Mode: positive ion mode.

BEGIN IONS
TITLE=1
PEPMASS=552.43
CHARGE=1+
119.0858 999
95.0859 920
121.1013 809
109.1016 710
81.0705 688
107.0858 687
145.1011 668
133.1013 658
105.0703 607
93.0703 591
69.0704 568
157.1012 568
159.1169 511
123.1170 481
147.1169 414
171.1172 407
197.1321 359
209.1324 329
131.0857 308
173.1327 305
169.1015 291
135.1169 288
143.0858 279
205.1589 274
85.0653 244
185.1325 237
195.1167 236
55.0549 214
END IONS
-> Small ions: 173.1327 C13H17+, 171.1172 C13H15+, 169.1015 C13H13+, 159.1169 C12H15+, 157.1012 C12H13+, 147.1169 C11H15+, 145.1011 C11H13+, 143.0858 C11H11+, 135.1169 C10H15+, 133.1013 C10H13+, 131.0857 C10H11+, 123.1170 C9H15+, 119.0858 C9H11+, 109.1016 C8H13+, 107.0858 C8H11+, 105.0703 C8H9+, 95.0859 C7H11+, 93.0703 C7H9+, 85.0653 C5H9O+. Elutes at 636 s.

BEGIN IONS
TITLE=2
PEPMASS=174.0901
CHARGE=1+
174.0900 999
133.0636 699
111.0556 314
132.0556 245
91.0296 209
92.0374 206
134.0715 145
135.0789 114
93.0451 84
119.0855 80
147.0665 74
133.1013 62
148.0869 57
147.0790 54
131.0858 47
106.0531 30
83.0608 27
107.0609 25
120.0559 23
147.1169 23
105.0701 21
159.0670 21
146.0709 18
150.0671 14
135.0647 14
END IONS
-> Small ions: 147.0665 C7H7N4+, 134.0715 C7H8N3+, 132.0556 C7H6N3+, 131.0858 C10H11+, 119.0855 C9H11+. Elutes at 633 s.

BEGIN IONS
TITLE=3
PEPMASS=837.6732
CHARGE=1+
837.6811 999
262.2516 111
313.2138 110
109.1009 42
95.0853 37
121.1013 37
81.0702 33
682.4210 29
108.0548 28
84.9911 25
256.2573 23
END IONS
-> Small ions: 109.1009 C8H13+, 95.0853 C7H11+, 81.0702 C6H9+. Elutes at 630 s.

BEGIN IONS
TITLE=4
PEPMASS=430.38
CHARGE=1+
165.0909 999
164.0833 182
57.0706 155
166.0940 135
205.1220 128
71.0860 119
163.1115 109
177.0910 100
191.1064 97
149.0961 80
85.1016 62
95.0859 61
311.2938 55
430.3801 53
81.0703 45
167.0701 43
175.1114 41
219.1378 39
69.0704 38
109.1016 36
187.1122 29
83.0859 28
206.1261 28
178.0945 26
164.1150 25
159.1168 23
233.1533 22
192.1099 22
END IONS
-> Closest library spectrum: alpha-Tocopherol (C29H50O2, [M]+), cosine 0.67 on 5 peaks; too weak to name it. Small ions: 163.1115 C11H15O+, 149.0961 C10H13O+, 95.0859 C7H11+, 85.1016 C6H13+, 71.0860 C5H11+. Elutes at 632 s.

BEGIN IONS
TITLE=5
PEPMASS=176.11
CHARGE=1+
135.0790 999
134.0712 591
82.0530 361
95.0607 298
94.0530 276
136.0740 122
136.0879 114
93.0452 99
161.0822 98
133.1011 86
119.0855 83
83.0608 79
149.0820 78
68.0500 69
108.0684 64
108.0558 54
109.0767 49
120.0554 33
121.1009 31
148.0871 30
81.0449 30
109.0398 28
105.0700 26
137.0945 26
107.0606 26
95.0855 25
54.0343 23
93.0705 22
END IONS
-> Not annotated. Elutes at 629 s.

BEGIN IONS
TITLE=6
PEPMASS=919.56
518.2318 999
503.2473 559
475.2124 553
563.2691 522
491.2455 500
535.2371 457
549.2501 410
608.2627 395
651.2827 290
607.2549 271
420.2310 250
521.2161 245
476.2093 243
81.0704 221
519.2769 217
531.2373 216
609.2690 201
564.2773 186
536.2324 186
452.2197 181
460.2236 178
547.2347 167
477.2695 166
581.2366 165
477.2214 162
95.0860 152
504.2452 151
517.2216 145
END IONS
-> Small ions: 95.0860 C7H11+. Elutes at 637 s.

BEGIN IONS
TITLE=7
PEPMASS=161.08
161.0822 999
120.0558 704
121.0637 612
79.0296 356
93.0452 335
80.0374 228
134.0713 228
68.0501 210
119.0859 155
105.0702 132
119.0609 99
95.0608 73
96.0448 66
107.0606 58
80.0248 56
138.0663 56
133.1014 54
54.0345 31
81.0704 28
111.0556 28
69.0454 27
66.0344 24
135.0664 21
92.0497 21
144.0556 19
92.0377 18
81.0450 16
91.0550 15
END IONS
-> Small ions: 107.0606 C6H7N2+, 96.0448 C5H6NO+, 95.0608 C5H7N2+, 93.0452 C5H5N2+, 80.0248 C3H2N3+. Elutes at 631 s.

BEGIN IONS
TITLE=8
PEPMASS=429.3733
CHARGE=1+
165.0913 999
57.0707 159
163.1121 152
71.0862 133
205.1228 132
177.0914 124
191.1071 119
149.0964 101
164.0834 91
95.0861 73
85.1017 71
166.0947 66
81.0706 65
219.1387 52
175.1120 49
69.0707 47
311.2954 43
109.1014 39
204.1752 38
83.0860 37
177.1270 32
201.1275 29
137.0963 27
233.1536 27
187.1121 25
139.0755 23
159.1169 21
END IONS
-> Small ions: 165.0913 C10H13O2+, 163.1121 C11H15O+, 149.0964 C10H13O+. Elutes at 635 s.

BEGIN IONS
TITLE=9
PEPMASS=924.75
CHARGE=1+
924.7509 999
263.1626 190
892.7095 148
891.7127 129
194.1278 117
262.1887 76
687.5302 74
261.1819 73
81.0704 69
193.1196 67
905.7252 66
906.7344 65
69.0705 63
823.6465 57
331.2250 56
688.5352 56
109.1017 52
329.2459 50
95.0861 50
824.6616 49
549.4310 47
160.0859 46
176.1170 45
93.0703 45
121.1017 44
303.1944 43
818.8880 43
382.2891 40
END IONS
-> Small ions: 109.1017 C8H13+, 93.0703 C7H9+. Elutes at 633 s.

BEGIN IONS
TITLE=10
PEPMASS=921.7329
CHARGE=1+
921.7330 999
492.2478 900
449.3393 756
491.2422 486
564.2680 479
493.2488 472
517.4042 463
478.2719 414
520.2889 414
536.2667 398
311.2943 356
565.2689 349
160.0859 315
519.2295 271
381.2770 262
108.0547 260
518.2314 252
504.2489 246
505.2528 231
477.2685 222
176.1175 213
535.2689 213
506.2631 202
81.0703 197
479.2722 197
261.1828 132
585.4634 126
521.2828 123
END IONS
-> Small ions: 81.0703 C6H9+. Elutes at 632 s.

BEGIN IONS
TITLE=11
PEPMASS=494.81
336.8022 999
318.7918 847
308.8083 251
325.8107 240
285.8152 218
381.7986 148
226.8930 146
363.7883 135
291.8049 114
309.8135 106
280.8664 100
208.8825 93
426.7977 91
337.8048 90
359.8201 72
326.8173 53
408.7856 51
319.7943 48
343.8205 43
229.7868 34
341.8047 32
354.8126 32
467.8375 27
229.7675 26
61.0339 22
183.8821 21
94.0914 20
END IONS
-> Reads as inorganic or metal-containing ion. Elutes at 630 s.

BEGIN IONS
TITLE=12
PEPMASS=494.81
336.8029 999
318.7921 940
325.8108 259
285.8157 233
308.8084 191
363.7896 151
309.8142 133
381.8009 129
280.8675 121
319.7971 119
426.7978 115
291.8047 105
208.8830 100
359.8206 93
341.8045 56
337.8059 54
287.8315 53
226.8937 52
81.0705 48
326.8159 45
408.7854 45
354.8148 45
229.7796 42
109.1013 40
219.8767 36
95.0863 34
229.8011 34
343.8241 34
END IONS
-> Reads as inorganic or metal-containing ion. Elutes at 637 s.

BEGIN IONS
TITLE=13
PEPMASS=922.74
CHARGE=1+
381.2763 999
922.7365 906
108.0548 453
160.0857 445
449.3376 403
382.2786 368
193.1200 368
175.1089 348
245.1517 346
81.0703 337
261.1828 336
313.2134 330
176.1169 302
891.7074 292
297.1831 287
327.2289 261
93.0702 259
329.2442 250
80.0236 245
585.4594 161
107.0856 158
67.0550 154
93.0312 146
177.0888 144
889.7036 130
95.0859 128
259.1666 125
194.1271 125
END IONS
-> Small ions: 107.0856 C8H11+, 95.0859 C7H11+, 93.0702 C7H9+, 81.0703 C6H9+. Elutes at 636 s.

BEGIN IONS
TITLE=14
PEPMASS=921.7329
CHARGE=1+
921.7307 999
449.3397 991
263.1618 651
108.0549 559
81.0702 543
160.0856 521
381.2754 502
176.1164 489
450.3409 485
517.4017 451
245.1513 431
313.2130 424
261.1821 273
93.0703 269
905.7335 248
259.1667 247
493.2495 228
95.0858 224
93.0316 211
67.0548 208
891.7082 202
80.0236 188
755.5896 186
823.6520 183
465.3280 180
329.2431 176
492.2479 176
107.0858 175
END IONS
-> Small ions: 107.0858 C8H11+, 95.0858 C7H11+, 93.0703 C7H9+, 81.0702 C6H9+. Elutes at 632 s.

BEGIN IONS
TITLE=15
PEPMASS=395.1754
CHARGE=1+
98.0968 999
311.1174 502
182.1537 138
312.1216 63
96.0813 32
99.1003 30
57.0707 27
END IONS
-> Small ions: 98.0968 C6H12N+. Elutes at 635 s.

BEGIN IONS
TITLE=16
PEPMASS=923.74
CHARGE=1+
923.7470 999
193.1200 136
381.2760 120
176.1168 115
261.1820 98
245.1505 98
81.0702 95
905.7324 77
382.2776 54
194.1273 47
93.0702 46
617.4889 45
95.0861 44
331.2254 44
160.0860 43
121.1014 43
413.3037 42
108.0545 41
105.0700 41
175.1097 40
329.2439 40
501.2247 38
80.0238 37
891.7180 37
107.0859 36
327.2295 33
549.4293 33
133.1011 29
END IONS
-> Small ions: 133.1011 C10H13+, 107.0859 C8H11+, 105.0700 C8H9+, 93.0702 C7H9+, 81.0702 C6H9+. Elutes at 636 s.

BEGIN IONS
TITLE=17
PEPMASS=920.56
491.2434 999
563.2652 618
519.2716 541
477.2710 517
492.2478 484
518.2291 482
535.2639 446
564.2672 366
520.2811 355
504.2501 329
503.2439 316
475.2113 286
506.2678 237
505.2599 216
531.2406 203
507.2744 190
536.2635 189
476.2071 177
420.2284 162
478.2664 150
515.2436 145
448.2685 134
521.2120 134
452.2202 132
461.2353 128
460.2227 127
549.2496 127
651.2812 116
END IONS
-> Best ion formula, uncertain: C55H75N4O8+. The selected precursor is its M+1 isotope peak. Elutes at 631 s.

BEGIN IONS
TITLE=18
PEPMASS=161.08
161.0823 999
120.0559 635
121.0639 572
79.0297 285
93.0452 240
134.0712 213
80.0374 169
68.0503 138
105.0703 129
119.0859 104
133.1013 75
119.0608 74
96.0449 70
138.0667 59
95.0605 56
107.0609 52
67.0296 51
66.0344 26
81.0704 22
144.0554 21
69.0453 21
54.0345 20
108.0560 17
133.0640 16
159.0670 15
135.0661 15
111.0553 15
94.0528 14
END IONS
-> Small ions: 96.0449 C5H6NO+, 95.0605 C5H7N2+, 93.0452 C5H5N2+. Elutes at 635 s.

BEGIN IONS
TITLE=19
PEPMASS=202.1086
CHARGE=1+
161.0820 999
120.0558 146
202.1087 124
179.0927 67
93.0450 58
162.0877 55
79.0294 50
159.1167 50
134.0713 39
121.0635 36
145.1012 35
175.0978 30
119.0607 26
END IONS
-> Small ions: 161.0820 C8H9N4+, 120.0558 C6H6N3+, 93.0450 C5H5N2+, 79.0294 C4H3N2+. Elutes at 632 s.

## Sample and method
Source: Euphorbiaceae
Instrument: Q-Exactive Plus
Preparation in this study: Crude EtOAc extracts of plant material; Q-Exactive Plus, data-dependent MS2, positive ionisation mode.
Material: plant crude extract
Extract: ethyl acetate
Setting: New Caledonia
Method: Q-Exactive Plus, ddMS2, positive mode
Project: New Caledonian Euphorbiaceae part1
Accession: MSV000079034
